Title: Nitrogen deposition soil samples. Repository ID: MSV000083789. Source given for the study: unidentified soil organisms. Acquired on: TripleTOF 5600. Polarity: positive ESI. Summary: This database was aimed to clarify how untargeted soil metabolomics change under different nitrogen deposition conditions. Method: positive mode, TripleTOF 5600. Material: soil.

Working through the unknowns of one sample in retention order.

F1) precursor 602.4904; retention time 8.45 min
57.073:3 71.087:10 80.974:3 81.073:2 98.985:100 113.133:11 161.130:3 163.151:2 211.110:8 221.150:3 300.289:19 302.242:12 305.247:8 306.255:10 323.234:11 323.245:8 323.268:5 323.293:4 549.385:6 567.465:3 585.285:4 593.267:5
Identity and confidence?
Small ions: 113.133 C8H17+, 71.087 C5H11+.

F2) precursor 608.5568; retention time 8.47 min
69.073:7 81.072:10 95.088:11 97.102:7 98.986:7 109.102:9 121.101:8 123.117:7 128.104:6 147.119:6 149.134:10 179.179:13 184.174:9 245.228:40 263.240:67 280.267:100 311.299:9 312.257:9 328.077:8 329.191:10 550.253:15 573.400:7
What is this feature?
Small ions: 149.134 C11H17+, 123.117 C9H15+, 109.102 C8H13+, 97.102 C7H13+. Ranked ion formulas (unconfirmed): C38H74NO4+, score 0.31.

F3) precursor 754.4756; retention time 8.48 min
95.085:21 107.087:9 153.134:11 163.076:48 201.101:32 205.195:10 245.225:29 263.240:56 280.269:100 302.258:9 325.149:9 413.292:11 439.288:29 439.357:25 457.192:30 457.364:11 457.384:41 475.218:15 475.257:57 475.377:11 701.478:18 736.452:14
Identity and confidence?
No confident match or formula.
